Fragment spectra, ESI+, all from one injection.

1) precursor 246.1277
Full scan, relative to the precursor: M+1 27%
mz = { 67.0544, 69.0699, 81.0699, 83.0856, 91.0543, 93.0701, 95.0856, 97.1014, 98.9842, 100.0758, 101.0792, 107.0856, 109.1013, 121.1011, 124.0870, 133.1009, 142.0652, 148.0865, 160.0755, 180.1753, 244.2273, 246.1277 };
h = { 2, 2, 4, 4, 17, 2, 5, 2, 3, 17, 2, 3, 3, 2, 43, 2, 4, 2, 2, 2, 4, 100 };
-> By mass alone: 142.0652 C10H8N+, 124.0870 C6H10N3+, 121.1011 C9H13+, 109.1013 C8H13+, 107.0856 C8H11+, 100.0758 C5H10NO+, 97.1014 C7H13+, 95.0856 C7H11+, 83.0856 C6H11+, 81.0699 C6H9+, 69.0699 C5H9+. No formula scored well. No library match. tR 507 s. Collision energy 40.

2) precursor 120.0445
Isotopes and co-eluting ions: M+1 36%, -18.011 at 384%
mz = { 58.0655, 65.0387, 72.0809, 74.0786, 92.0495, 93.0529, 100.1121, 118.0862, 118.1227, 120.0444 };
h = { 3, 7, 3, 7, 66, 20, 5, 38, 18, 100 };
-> Losses from the precursor: CO to 92.0495. By mass alone: 92.0495 C6H6N+, 65.0387 C5H5+. No formula scored well. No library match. tR 507 s. Collision energy 40.

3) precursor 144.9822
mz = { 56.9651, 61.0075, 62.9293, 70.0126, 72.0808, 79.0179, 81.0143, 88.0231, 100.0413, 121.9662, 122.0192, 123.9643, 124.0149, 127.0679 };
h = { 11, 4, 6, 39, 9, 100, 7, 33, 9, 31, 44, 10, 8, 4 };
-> No formula scored well. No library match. The spectrum may be mixed. tR 510 s. Collision energy 40.

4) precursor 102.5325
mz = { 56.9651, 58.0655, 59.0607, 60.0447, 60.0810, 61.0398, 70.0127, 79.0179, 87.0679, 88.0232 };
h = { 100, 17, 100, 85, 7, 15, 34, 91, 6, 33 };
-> No formula scored well. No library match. The spectrum may be mixed. tR 507 s. Collision energy 40.

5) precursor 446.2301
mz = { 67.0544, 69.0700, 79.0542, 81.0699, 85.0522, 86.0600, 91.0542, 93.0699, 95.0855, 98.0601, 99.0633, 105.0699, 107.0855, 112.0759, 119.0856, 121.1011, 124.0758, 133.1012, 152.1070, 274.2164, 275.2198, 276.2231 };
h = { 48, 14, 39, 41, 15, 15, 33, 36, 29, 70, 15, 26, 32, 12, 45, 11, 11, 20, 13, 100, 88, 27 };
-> By mass alone: 152.1070 C9H14NO+, 133.1012 C10H13+, 124.0758 C7H10NO+, 121.1011 C9H13+, 119.0856 C9H11+, 112.0759 C6H10NO+, 107.0855 C8H11+, 105.0699 C8H9+, 98.0601 C5H8NO+, 95.0855 C7H11+, 93.0699 C7H9+, 91.0542 C7H7+, 86.0600 C4H8NO+, 81.0699 C6H9+, 79.0542 C6H7+, 69.0700 C5H9+, 67.0544 C5H7+. Possible markers: 91.0542 (benzyl or tropylium). No formula scored well. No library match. tR 508 s. Collision energy 40.

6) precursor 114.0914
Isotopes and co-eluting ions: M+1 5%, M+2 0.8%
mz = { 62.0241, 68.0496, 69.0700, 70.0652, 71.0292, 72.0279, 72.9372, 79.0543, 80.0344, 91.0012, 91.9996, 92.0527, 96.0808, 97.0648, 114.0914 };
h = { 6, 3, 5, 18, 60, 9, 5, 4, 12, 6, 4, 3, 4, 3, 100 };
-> Likely formula C6H11NO ([M+H]+, ion C6H12NO+). tR 506 s. Collision energy 40.

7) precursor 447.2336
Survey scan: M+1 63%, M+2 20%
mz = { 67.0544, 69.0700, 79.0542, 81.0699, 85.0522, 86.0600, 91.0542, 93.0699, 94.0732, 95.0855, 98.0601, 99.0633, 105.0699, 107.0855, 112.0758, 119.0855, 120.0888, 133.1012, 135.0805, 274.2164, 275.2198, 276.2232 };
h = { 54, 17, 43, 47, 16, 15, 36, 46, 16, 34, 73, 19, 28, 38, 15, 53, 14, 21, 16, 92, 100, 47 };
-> By mass alone: 135.0805 C9H11O+, 133.1012 C10H13+, 119.0855 C9H11+, 112.0758 C6H10NO+, 107.0855 C8H11+, 105.0699 C8H9+, 98.0601 C5H8NO+, 95.0855 C7H11+, 93.0699 C7H9+, 91.0542 C7H7+, 86.0600 C4H8NO+, 81.0699 C6H9+, 79.0542 C6H7+, 69.0700 C5H9+, 67.0544 C5H7+. Possible markers: 91.0542 (benzyl or tropylium). No formula scored well. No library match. tR 508 s. Collision energy 40.

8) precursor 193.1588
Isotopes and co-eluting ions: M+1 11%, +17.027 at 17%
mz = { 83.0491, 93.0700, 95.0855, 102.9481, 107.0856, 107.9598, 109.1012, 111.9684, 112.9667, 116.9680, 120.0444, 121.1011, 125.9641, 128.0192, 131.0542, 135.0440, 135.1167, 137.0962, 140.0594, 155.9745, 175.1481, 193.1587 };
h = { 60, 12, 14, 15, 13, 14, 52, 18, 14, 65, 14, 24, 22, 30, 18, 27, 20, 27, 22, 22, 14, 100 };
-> Best ion formula, uncertain: C13H21O+. tR 509 s. Collision energy 40.

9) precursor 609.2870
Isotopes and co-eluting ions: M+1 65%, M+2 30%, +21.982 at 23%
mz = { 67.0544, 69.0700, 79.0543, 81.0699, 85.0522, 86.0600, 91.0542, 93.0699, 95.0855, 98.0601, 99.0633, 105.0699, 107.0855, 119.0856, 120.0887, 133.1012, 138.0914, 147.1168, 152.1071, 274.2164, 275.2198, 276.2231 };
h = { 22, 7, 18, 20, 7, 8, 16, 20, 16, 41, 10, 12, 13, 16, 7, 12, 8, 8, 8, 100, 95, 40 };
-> By mass alone: 152.1071 C9H14NO+, 147.1168 C11H15+, 138.0914 C8H12NO+, 133.1012 C10H13+, 119.0856 C9H11+, 107.0855 C8H11+, 105.0699 C8H9+, 98.0601 C5H8NO+, 95.0855 C7H11+, 93.0699 C7H9+, 91.0542 C7H7+, 86.0600 C4H8NO+, 81.0699 C6H9+, 79.0543 C6H7+, 69.0700 C5H9+, 67.0544 C5H7+. Possible markers: 91.0542 (benzyl or tropylium). No formula scored well. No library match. tR 508 s. Collision energy 40.

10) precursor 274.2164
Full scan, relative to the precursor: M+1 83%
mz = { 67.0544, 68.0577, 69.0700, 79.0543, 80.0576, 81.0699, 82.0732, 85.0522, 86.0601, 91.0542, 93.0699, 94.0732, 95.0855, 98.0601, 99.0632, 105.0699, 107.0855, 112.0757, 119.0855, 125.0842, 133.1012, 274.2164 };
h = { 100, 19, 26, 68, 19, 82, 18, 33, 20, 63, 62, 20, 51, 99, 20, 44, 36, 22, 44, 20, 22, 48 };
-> By mass alone: 133.1012 C10H13+, 119.0855 C9H11+, 112.0757 C6H10NO+, 107.0855 C8H11+, 105.0699 C8H9+, 98.0601 C5H8NO+, 95.0855 C7H11+, 93.0699 C7H9+, 91.0542 C7H7+, 86.0601 C4H8NO+, 81.0699 C6H9+, 79.0543 C6H7+, 69.0700 C5H9+, 67.0544 C5H7+. Possible markers: 91.0542 (benzyl or tropylium). No formula scored well. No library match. tR 508 s. Collision energy 40.

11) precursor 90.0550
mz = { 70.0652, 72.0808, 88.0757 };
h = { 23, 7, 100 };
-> No formula scored well. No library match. The spectrum may be mixed. tR 509 s. Collision energy 40.

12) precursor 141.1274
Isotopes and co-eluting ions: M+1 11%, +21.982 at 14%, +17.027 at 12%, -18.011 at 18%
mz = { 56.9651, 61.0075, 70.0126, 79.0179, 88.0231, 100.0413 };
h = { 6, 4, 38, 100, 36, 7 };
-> Best ion formula, uncertain: C9H17O+. May be an in-source fragment. Much of the strong signal is not assigned to this ion. tR 509 s. Collision energy 40.

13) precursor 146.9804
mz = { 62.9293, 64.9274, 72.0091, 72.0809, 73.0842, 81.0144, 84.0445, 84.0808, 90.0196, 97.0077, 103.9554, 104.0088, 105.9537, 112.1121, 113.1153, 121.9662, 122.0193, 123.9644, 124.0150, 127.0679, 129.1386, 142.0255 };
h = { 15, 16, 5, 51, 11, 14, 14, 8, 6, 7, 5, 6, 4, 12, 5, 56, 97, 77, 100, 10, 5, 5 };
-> No formula scored well. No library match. The spectrum may be mixed. tR 507 s. Collision energy 40.

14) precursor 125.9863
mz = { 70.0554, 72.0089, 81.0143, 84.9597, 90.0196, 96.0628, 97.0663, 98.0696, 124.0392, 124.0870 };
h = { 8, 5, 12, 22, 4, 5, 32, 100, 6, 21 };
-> No formula scored well. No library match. The spectrum may be mixed. tR 508 s. Collision energy 40.

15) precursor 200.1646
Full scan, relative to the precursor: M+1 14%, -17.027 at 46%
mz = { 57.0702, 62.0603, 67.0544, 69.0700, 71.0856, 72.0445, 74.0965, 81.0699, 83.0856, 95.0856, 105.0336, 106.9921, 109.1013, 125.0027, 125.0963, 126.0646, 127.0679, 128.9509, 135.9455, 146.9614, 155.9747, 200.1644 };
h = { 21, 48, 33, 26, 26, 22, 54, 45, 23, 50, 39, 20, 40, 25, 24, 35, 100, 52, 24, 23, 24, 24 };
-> Best ion formula, uncertain: C11H22NO2+. The call may need more than this one scan. (p = 0.79). tR 507 s. Collision energy 40.
Possible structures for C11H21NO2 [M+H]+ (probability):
10-oxoundecanamide, CC(=O)CCCCCCCCC(N)=O (0.11)
11-oxoundecanamide, NC(=O)CCCCCCCCCC=O (0.06)
not listed (0.83)
Annotated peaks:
200.1644 C11H22NO2+ (precursor)
125.0963 C8H13O+ (loss of C3H9NO)
109.1013 C8H13+ (loss of C3H9NO2)
95.0856 C7H11+
83.0856 C6H11+
81.0699 C6H9+
74.0965 C4H12N+
72.0445 C3H6NO+
71.0856 C5H11+
69.0700 C5H9+
67.0544 C5H7+
62.0603 C2H8NO+
57.0702 C4H9+

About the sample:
Species: Caenorhabditis elegans
Run details: method: positive mode; treatment: heat shock; extract: Unfractionated
Study: Heatshock response of C. elegans using IROA (II)
Accession: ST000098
